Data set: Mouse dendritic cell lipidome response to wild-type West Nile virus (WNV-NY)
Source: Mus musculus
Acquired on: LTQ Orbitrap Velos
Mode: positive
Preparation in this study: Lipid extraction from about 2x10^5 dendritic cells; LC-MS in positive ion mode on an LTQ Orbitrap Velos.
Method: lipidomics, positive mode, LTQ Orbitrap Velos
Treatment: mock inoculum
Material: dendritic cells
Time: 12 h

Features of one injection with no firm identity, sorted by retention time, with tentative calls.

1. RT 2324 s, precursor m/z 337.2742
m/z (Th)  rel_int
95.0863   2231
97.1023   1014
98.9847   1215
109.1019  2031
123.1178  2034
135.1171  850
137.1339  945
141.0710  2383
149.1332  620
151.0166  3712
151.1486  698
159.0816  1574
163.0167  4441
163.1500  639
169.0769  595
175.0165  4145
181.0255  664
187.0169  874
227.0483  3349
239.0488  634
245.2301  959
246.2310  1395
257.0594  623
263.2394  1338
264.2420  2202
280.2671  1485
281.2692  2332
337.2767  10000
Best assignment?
Best ion formula, uncertain: C21H37O3+.

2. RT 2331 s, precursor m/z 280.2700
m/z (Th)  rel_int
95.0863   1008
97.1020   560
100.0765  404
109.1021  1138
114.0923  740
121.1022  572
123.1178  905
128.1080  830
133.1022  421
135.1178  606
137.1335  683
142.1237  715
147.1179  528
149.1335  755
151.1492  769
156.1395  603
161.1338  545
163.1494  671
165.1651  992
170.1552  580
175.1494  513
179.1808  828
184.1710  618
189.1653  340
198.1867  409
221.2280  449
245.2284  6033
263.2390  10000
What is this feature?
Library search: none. No formula scored well.

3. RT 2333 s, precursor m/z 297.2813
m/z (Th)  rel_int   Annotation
95.0863   1174      C7H11+
97.1020   469       C7H13+
103.0761  238
109.1020  830       C8H13+
111.1177  406       C8H15+
114.0921  193
123.1178  594       C9H15+
125.1333  274
128.1081  200
135.1179  171
137.1335  298
142.1236  160
149.1335  161
151.1491  213
205.1967  182
207.2120  210
223.2071  167
225.2228  2000      C15H29O+ (loss of C4H8O)
241.0650  199
243.2337  7749      C15H31O2+ (loss of C4H6)
262.2630  158
280.2740  172
297.2803  10000     C19H37O2+ precursor
Best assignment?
Best ion formula, uncertain: C19H37O2+.
Structure candidates for C19H36O2 [M+H]+, most likely first: cyclobutyl pentadecanoate, CCCCCCCCCCCCCCC(=O)OC1CCC1, p=0.14; none of these, p=0.86

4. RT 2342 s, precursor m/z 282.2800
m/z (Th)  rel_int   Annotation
95.0863   434       C7H11+
97.1020   663       C7H13+
100.0765  309       C5H10NO+
109.1020  349       C8H13+
111.0813  247       C7H11O+
111.1177  520       C8H15+
114.0922  566       C6H12NO+
121.1021  312       C9H13+
123.1177  257       C9H15+
125.0970  253       C8H13O+
125.1334  196       C9H17+
128.1080  495       C7H14NO+
135.1178  494       C10H15+
137.1333  187       C10H17+
139.1127  240       C9H15O+
142.1237  358       C8H16NO+
149.1335  468       C11H17+
156.1395  302       C9H18NO+
163.1493  342
170.1553  266       C10H20NO+
177.1651  208
184.1710  244       C11H22NO+ (loss of C7H14)
198.1866  227       C12H24NO+ (loss of C6H12)
212.2026  204       C13H26NO+ (loss of C5H10)
226.2182  225       C14H28NO+ (loss of C4H8)
247.2439  2046      C18H31+ (loss of H2O + NH3)
265.2547  2307      C18H33O+ (loss of NH3)
282.2811  10000     C18H36NO+ precursor
Best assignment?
Tentatively the lipid FA 18:1 amide (C18H35NO, [M+H]+).

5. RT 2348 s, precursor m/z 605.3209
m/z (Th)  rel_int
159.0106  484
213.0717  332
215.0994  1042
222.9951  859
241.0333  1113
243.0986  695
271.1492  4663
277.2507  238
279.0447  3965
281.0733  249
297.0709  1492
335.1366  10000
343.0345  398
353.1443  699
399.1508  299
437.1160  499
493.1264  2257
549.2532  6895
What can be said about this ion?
The ion is C33H51O6P2+. A better scan would help confirm this.

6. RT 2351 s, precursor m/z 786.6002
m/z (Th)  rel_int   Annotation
133.0869  1039      C6H13O3+
184.0746  1379      C9H12O4+•
311.2966  10000     C20H39O2+
Annotation?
Tentatively CCCCCCCCCCCCCCCCCC(=O)OCCOCCOCCOCCOCCOCCOCCOCCOCCOCCOCCO or a related isomer (C40H80O13, [M+NH4]+).
Structure candidates for C40H80O13 [M+NH4]+, most likely first: CCCCCCCCCCCCCCCCCC(=O)OCCOCCOCCOCCOCCOCCOCCOCCOCCOCCOCCO, p=0.55; none of these, p=0.45

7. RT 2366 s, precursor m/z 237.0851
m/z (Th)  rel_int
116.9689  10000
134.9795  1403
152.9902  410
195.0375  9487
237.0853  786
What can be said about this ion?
Probably not a sample metabolite as such: calcium adduct ion, CaC8H21O3S+.

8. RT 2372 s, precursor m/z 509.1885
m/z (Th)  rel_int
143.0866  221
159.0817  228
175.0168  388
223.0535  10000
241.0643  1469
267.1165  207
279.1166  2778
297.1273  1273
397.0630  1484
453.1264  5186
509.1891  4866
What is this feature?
Likely metal adduct ion.

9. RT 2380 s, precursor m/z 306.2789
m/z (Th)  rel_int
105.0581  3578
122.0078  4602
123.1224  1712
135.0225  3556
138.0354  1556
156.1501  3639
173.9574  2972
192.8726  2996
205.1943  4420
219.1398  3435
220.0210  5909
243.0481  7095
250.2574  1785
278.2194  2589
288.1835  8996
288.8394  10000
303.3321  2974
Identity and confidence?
Best ion formula, uncertain: C18H37NNaO+. Another ion of the same compound would help confirm this.

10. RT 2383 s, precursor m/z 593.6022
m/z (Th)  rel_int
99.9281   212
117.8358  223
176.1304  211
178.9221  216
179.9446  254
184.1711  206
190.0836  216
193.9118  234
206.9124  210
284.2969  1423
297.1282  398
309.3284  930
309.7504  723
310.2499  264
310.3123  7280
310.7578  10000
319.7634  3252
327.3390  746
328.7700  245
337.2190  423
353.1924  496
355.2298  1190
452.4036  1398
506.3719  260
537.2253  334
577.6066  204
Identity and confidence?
C38H77N2O2+; most likely C38H76N2O2 as [M+H]+. No structure assigned. Some main peaks are unassigned, so the spectrum may be mixed.

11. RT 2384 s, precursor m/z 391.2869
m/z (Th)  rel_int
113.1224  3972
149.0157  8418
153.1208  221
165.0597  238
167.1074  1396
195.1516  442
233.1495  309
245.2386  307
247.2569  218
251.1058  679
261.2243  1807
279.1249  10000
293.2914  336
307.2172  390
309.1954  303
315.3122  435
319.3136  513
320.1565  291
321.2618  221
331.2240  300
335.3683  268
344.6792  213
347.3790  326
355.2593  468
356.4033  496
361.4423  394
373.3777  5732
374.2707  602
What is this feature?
Best ion formula, uncertain: C24H39O4+. A better scan would help confirm this. Some main peaks are unassigned, so the spectrum may be mixed.

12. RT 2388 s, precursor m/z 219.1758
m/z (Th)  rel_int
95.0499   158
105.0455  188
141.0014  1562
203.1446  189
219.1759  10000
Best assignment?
Best ion formula, uncertain: C15H23O+. This spectrum alone may not be enough to confirm it.

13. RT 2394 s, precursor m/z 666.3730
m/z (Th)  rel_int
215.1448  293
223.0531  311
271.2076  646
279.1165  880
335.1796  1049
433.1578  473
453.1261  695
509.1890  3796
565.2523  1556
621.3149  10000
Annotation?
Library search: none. Formula candidates: C29H57NNaO14+ (97% of fragment height); C35H58NO7P2+ (100% of fragment height). Losses from the precursor: C2H7N to 621.3149.

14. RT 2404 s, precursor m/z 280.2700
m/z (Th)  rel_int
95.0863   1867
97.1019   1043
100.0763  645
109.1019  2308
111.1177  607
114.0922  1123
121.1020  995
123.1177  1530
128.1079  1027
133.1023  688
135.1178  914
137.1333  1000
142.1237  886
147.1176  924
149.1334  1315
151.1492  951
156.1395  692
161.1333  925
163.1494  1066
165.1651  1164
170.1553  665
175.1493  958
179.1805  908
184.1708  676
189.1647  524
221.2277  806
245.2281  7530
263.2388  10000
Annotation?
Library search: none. No formula scored well.

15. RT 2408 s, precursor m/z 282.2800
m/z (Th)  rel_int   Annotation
95.0863   448       C7H11+
97.1019   790       C7H13+
100.0765  334       C5H10NO+
109.1020  378       C8H13+
111.0813  270       C7H11O+
111.1176  527       C8H15+
114.0922  672       C6H12NO+
121.1019  261       C9H13+
123.1177  269       C9H15+
125.0970  278       C8H13O+
128.1079  594       C7H14NO+
135.1176  520       C10H15+
137.1335  200       C10H17+
139.1127  244       C9H15O+
142.1236  413       C8H16NO+
149.1334  481       C11H17+
153.1284  199       C10H17O+
156.1393  327       C9H18NO+
163.1494  359
170.1551  293       C10H20NO+
177.1649  244
184.1708  262       C11H22NO+ (loss of C7H14)
191.1806  220
198.1866  241       C12H24NO+ (loss of C6H12)
212.2023  239       C13H26NO+ (loss of C5H10)
247.2438  2096      C18H31+ (loss of H2O + NH3)
265.2545  1986      C18H33O+ (loss of NH3)
282.2810  10000     C18H36NO+ precursor
Annotation?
Tentatively the lipid FA 18:1 amide (C18H35NO, [M+H]+).

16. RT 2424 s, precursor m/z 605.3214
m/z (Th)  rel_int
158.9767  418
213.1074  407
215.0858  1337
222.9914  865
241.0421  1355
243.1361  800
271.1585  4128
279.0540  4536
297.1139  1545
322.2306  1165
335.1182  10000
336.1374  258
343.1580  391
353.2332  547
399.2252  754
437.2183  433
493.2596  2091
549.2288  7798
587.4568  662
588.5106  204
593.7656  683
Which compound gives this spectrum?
The ion is C33H51O6P2+. A better scan would help confirm this.

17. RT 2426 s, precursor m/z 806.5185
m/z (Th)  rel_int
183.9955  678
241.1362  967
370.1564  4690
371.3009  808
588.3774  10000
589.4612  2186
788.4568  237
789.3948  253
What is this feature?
Best ion formula, uncertain: C48H69N3NaO6+. A better scan would help confirm this.

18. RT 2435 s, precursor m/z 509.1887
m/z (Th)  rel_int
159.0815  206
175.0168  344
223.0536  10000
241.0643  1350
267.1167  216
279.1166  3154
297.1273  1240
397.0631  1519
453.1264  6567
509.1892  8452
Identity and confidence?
Likely metal adduct ion.

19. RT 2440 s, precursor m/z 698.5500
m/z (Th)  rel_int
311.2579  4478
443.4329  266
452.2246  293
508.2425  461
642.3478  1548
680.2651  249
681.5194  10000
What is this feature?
Likely inorganic or metal-containing ion. A better scan would help confirm this.
